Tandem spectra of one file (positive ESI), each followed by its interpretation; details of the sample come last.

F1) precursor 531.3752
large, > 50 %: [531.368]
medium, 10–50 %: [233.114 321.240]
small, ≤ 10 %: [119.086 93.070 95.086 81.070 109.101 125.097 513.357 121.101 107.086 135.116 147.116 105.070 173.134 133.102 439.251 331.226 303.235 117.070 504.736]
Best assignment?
Low-mass fragments fit 147.116 C11H15+, 135.116 C10H15+, 119.086 C9H11+, 117.070 C9H9+, 109.101 C8H13+, 107.086 C8H11+, 105.070 C8H9+, 95.086 C7H11+, 93.070 C7H9+, 81.070 C6H9+. No confident formula. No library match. RT = 418 s

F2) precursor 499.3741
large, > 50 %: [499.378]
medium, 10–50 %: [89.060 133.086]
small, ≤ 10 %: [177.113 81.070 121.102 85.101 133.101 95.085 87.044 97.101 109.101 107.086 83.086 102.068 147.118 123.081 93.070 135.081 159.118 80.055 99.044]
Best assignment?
Best ion formula, uncertain: C30H52NaO4+. A better scan would help confirm this. Confidence 0.72. RT = 420 s.
Assigned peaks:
- 499.378: C30H52NaO4+ (precursor)
- 109.101: C8H13+
- 107.086: C8H11+
- 99.044: C5H7O2+
- 97.101: C7H13+
- 95.085: C7H11+
- 93.070: C7H9+
- 87.044: C4H7O2+
- 85.101: C6H13+
- 83.086: C6H11+
- 81.070: C6H9+

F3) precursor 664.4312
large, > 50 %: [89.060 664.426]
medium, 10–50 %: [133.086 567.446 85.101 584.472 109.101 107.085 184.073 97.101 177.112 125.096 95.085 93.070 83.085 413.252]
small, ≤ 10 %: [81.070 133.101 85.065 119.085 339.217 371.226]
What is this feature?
Low-mass fragments fit 119.085 C9H11+, 109.101 C8H13+, 107.085 C8H11+, 97.101 C7H13+, 95.085 C7H11+, 93.070 C7H9+, 89.060 C4H9O2+, 85.101 C6H13+, 85.065 C5H9O+, 83.085 C6H11+, 81.070 C6H9+. No confident formula. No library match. RT = 421 s

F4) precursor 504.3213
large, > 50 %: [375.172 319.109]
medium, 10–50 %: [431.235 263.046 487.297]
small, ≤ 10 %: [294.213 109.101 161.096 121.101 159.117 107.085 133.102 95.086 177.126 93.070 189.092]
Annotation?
[M+NH4]+ of C29H43O4P; best candidate, uncertain: CC(C)(C)c1cc2c(c(C(C)(C)C)c1)OP(=O)(O)Oc1c(cc(C(C)(C)C)cc1C(C)(C)C)C2. Confidence 0.62. RT = 421 s.
Assigned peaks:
- 487.297: C29H44O4P+ (NH3 lost)
- 431.235: C25H36O4P+ (C4H11N lost)
- 375.172: C21H28O4P+ (C8H19N lost)
- 319.109: C17H20O4P+ (C12H27N lost)
- 263.046: C13H12O4P+
Possible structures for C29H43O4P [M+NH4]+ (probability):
- CC(C)(C)c1cc2c(c(C(C)(C)C)c1)OP(=O)(O)Oc1c(cc(C(C)(C)C)cc1C(C)(C)C)C2 (0.62)
- not listed (0.38)

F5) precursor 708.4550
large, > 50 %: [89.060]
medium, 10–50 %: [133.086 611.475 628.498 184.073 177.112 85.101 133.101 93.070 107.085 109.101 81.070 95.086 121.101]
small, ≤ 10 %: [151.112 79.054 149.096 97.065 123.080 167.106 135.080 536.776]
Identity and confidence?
Tentatively CCCCCCCCCCCCCCOCCOCCOCCOCCOCCOCCOCCOCCOCCOS(=O)(=O)O or a related isomer (C32H66O13S, [M+NH4]+). Confidence 0.53. RT = 422 s.
Assigned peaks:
- 611.475: C32H67O10+ (H3NO3S lost)
- 184.073: C9H12O4+•
- 177.112: C8H17O4+
- 167.106: C10H15O2+
- 151.112: C10H15O+
- 149.096: C10H13O+
- 109.101: C8H13+
- 107.085: C8H11+
- 97.065: C6H9O+
- 95.086: C7H11+
- 93.070: C7H9+
- 89.060: C4H9O2+
- 85.101: C6H13+
- 81.070: C6H9+
- 79.054: C6H7+
Possible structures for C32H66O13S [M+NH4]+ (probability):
- CCCCCCCCCCCCCCOCCOCCOCCOCCOCCOCCOCCOCCOCCOS(=O)(=O)O (0.53)
- not listed (0.47)

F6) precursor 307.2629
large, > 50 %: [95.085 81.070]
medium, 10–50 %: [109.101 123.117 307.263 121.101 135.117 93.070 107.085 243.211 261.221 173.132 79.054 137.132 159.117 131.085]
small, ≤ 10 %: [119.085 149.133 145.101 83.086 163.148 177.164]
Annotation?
C20H35O2+; most likely C20H34O2 as [M+H]+. No structure assigned. Class: Fatty Acyls. Confidence 0.97. RT = 422 s.
Assigned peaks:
- 307.263: C20H35O2+ (precursor)
- 261.221: C18H29O+ (C2H6O lost)
- 243.211: C18H27+ (C2H8O2 lost)
- 177.164: C13H21+ (C7H14O2 lost)
- 163.148: C12H19+ (C8H16O2 lost)
- 159.117: C12H15+ (C8H20O2 lost)
- 149.133: C11H17+ (C9H18O2 lost)
- 145.101: C11H13+ (C9H22O2 lost)
- 137.132: C10H17+ (C10H18O2 lost)
- 135.117: C10H15+ (C10H20O2 lost)
- 131.085: C10H11+ (C10H24O2 lost)
- 123.117: C9H15+ (C11H20O2 lost)
- 119.085: C9H11+ (C11H24O2 lost)
- 109.101: C8H13+ (C12H22O2 lost)
- 107.085: C8H11+
- 95.085: C7H11+
- 93.070: C7H9+
- 83.086: C6H11+
- 81.070: C6H9+
- 79.054: C6H7+

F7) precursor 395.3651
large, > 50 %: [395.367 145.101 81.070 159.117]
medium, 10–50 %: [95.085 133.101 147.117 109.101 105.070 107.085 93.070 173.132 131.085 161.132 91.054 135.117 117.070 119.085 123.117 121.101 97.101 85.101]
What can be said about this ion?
C29H47+; most likely C29H50O2 as [M+H-2H2O]+. No structure assigned. Class: Steroids and steroid derivatives. Confidence 0.85. RT = 424 s.
Assigned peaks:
- 395.367: C29H47+ (precursor)
- 173.132: C13H17+
- 161.132: C12H17+
- 159.117: C12H15+
- 147.117: C11H15+
- 145.101: C11H13+
- 135.117: C10H15+
- 131.085: C10H11+
- 123.117: C9H15+
- 119.085: C9H11+
- 117.070: C9H9+
- 109.101: C8H13+
- 107.085: C8H11+
- 105.070: C8H9+
- 97.101: C7H13+
- 95.085: C7H11+
- 93.070: C7H9+
- 91.054: C7H7+
- 85.101: C6H13+
- 81.070: C6H9+

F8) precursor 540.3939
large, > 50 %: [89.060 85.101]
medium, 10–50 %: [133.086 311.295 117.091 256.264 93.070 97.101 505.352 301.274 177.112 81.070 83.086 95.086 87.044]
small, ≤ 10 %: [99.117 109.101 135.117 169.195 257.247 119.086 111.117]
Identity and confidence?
Low-mass fragments fit 169.195 C12H25+, 135.117 C10H15+, 119.086 C9H11+, 117.091 C6H13O2+, 111.117 C8H15+, 109.101 C8H13+, 99.117 C7H15+, 97.101 C7H13+, 95.086 C7H11+, 93.070 C7H9+, 89.060 C4H9O2+, 87.044 C4H7O2+, 85.101 C6H13+, 83.086 C6H11+, 81.070 C6H9+. Tentative formulas, best first: C27H58NO7S+ 0.08. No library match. RT = 426 s

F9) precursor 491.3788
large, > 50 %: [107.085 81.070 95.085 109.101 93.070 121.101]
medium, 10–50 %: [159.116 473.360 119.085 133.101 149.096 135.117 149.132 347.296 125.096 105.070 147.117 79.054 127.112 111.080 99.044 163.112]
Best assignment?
Low-mass fragments fit 163.112 C11H15O+, 159.116 C12H15+, 149.132 C11H17+, 149.096 C10H13O+, 147.117 C11H15+, 135.117 C10H15+, 127.112 C8H15O+, 119.085 C9H11+, 111.080 C7H11O+, 109.101 C8H13+, 107.085 C8H11+, 105.070 C8H9+, 99.044 C5H7O2+, 95.085 C7H11+, 93.070 C7H9+, 81.070 C6H9+, 79.054 C6H7+. No confident formula. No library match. RT = 427 s

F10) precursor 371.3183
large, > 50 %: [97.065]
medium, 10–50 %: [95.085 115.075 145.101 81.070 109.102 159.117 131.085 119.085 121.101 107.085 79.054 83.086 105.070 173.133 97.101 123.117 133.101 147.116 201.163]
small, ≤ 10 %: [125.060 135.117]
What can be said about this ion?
Low-mass fragments fit 159.117 C12H15+, 147.116 C11H15+, 145.101 C11H13+, 135.117 C10H15+, 131.085 C10H11+, 125.060 C7H9O2+, 123.117 C9H15+, 119.085 C9H11+, 115.075 C6H11O2+, 109.102 C8H13+, 107.085 C8H11+, 105.070 C8H9+, 97.101 C7H13+, 97.065 C6H9O+, 95.085 C7H11+, 83.086 C6H11+, 81.070 C6H9+, 79.054 C6H7+. No confident formula. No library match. RT = 427 s

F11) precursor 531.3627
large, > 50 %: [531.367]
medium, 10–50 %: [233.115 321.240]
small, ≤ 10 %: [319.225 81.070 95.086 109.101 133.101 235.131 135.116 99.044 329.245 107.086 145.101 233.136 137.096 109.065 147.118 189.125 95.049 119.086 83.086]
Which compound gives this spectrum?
Best ion formula, uncertain: C30H52NaO6+. A better scan would help confirm this. Confidence 0.75. RT = 428 s.
Assigned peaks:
- 531.367: C30H52NaO6+ (precursor)
- 329.245: C20H34NaO2+
- 321.240: C18H34NaO3+
- 319.225: C18H32NaO3+
- 235.131: C12H20NaO3+
- 233.115: C12H18NaO3+
- 189.125: C11H18NaO+
- 147.118: C11H15+
- 145.101: C11H13+
- 137.096: C9H13O+
- 135.116: C10H15+
- 119.086: C9H11+
- 109.101: C8H13+
- 109.065: C7H9O+
- 107.086: C8H11+
- 99.044: C5H7O2+
- 95.086: C7H11+
- 95.049: C6H7O+
- 83.086: C6H11+
- 81.070: C6H9+

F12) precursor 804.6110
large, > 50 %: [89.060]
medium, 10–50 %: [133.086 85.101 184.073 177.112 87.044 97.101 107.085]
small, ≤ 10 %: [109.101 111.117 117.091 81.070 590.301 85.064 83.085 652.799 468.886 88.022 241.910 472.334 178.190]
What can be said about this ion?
Low-mass fragments fit 117.091 C6H13O2+, 111.117 C8H15+, 109.101 C8H13+, 107.085 C8H11+, 97.101 C7H13+, 89.060 C4H9O2+, 87.044 C4H7O2+, 85.101 C6H13+, 83.085 C6H11+, 81.070 C6H9+. No confident formula. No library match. RT = 428 s

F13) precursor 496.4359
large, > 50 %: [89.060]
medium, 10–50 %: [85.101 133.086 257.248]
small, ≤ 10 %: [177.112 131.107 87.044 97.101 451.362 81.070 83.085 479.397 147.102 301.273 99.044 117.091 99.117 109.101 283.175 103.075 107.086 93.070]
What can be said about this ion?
Low-mass fragments fit 131.107 C7H15O2+, 97.101 C7H13+, 89.060 C4H9O2+, 87.044 C4H7O2+, 85.101 C6H13+. No confident formula. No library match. RT = 428 s

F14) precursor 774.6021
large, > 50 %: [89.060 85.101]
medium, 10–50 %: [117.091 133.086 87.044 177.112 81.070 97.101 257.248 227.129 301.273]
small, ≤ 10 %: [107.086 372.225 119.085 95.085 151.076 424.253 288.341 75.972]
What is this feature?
Low-mass fragments fit 151.076 C9H11O2+, 119.085 C9H11+, 117.091 C6H13O2+, 107.086 C8H11+, 97.101 C7H13+, 95.085 C7H11+, 89.060 C4H9O2+, 87.044 C4H7O2+, 85.101 C6H13+, 81.070 C6H9+. No confident formula. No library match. RT = 429 s

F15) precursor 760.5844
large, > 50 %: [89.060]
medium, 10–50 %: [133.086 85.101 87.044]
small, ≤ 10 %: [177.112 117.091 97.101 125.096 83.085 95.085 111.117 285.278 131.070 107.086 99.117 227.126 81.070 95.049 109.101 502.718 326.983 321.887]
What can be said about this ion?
C42H83NO8P+; most likely C42H79O8P as [M+NH4]+. No structure assigned. A better scan would help confirm this. Confidence 0.75. RT = 429 s.
Assigned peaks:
- 117.091: C6H13O2+
- 97.101: C7H13+
- 87.044: C4H7O2+
- 85.101: C6H13+
- 83.085: C6H11+
Possible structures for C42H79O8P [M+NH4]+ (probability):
- CCCCCCCCC=CCCCCCCCC(=O)OCC(COP(=O)(O)OCCC)OC(=O)CCCCCCCC=CCCCCCCCC (0.11)
- CCCCCCCCCC=CCCCCCCCC(=O)OCC(COP(=O)(O)OC)OC(=O)CCCCCCCC=CCCCCCCCCC (0.06)
- not listed (0.83)

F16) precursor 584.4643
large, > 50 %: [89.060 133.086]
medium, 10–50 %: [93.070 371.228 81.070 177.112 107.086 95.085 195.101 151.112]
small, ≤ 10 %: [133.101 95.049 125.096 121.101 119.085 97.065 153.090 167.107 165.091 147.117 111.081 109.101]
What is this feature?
Low-mass fragments fit 167.107 C10H15O2+, 165.091 C10H13O2+, 151.112 C10H15O+, 147.117 C11H15+, 119.085 C9H11+, 111.081 C7H11O+, 109.101 C8H13+, 107.086 C8H11+, 97.065 C6H9O+, 95.085 C7H11+, 95.049 C6H7O+, 93.070 C7H9+, 89.060 C4H9O2+, 81.070 C6H9+. Tentative formulas, best first: C30H67NO7P+ 0.15. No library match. RT = 429 s

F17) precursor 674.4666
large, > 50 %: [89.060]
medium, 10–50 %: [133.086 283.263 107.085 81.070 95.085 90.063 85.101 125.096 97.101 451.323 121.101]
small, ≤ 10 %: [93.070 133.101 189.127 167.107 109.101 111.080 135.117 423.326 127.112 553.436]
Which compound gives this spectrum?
Best ion formula, uncertain: C32H68NO13+. Confidence 0.51. RT = 430 s.
Assigned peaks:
- 283.263: C18H35O2+
- 189.127: C13H17O+
- 167.107: C10H15O2+
- 135.117: C10H15+
- 127.112: C8H15O+
- 111.080: C7H11O+
- 109.101: C8H13+
- 107.085: C8H11+
- 97.101: C7H13+
- 95.085: C7H11+
- 93.070: C7H9+
- 89.060: C4H9O2+
- 85.101: C6H13+
- 81.070: C6H9+

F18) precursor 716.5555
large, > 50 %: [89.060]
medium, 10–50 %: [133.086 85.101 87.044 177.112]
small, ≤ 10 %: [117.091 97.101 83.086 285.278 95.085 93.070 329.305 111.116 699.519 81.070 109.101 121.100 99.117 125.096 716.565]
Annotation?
Tentatively CCCCCCCCCCCCCCOCCOCCOCCOCCOCCOCCOCCOCCOCCOCCOCCO or a related isomer (C36H74O12, [M+NH4]+). Class: Organooxygen compounds. Confidence 0.69. RT = 430 s.
Assigned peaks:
- 177.112: C8H17O4+
- 117.091: C6H13O2+
- 97.101: C7H13+
- 89.060: C4H9O2+
- 87.044: C4H7O2+
- 85.101: C6H13+
- 83.086: C6H11+
Possible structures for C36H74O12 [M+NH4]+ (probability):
- CCCCCCCCCCCCCCOCCOCCOCCOCCOCCOCCOCCOCCOCCOCCOCCO (0.69)
- not listed (0.31)

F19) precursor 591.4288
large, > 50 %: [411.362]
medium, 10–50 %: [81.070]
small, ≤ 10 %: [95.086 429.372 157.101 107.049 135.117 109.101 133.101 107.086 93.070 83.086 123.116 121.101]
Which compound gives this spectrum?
Tentatively CCC(CCC(C)C1CCC2C3C(=O)C=C4CC(OC5OC(CO)C(O)C(O)C5O)CCC4(C)C3CCC12C)C(C)C or a related isomer (C35H58O7, [M+H]+). Class: Steroids and steroid derivatives. Confidence 0.66. RT = 430 s.
Assigned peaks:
- 429.372: C29H49O2+ (C6H10O5 lost)
- 411.362: C29H47O+ (C6H12O6 lost)
- 157.101: C12H13+
- 95.086: C7H11+
- 81.070: C6H9+
Possible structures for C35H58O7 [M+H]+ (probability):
- CCC(CCC(C)C1CCC2C3C(=O)C=C4CC(OC5OC(CO)C(O)C(O)C5O)CCC4(C)C3CCC12C)C(C)C (0.66)
- not listed (0.34)

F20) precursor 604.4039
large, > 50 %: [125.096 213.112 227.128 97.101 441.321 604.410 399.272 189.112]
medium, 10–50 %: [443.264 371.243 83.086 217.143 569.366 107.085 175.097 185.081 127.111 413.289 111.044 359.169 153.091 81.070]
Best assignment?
Losses from the precursor: H2O + NH3 to 569.366. Low-mass fragments fit 127.111 C8H15O+, 111.044 C6H7O2+, 107.085 C8H11+, 97.101 C7H13+, 83.086 C6H11+, 81.070 C6H9+. Tentative formulas, best first: C31H58NO10+ 0.31. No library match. RT = 432 s

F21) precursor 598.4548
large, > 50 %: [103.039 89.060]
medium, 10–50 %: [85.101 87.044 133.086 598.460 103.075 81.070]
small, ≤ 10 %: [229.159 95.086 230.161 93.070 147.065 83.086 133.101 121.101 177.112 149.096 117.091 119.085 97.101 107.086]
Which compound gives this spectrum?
Best ion formula, uncertain: C30H64NO10+. A better scan would help confirm this. Confidence 0.72. RT = 432 s.
Assigned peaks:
- 229.159: C16H21O+
- 177.112: C8H17O4+
- 149.096: C10H13O+
- 147.065: C6H11O4+
- 119.085: C9H11+
- 117.091: C6H13O2+
- 107.086: C8H11+
- 103.075: C5H11O2+
- 103.039: C4H7O3+
- 97.101: C7H13+
- 95.086: C7H11+
- 93.070: C7H9+
- 89.060: C4H9O2+
- 87.044: C4H7O2+
- 85.101: C6H13+
- 83.086: C6H11+
- 81.070: C6H9+
Possible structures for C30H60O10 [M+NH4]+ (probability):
- CCCCCCCCCCCCCCOCCOCCOCCOCCOCCOCCOCCOCC(=O)O (0.44)
- not listed (0.56)

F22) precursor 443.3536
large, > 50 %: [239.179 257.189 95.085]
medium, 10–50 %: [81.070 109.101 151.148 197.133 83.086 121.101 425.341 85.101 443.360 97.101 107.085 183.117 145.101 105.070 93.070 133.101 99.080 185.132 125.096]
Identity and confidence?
C29H47O3+; most likely C29H46O3 as [M+H]+. No structure assigned. Confidence 0.72. RT = 433 s.
Assigned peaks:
- 425.341: C29H45O2+ (H2O lost)
- 239.179: C18H23+
- 197.133: C15H17+
- 185.132: C14H17+
- 183.117: C14H15+
- 151.148: C11H19+
- 145.101: C11H13+
- 109.101: C8H13+
- 107.085: C8H11+
- 105.070: C8H9+
- 99.080: C6H11O+
- 97.101: C7H13+
- 95.085: C7H11+
- 93.070: C7H9+
- 85.101: C6H13+
- 83.086: C6H11+
- 81.070: C6H9+
Possible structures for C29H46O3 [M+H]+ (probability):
- Nandrolone undecanoate, CCCCCCCCCCC(=O)OC1CCC2C3CCC4=CC(=O)CCC4C3CCC12C (0.43)
- CCCCCCCCCCC(=O)OC1CCC2(C)C(=CCC3C4CCC(=O)C4CCC32)C1 (0.03)
- not listed (0.54)

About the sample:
Organism listed for the study: Homo sapiens
Acquired on: Q Exactive
Preparation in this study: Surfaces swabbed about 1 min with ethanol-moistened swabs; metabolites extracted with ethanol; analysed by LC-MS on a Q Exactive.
Material: surface swab
Setting: house
Extract: ethanol
Study: Homechem LCMS data
Tags: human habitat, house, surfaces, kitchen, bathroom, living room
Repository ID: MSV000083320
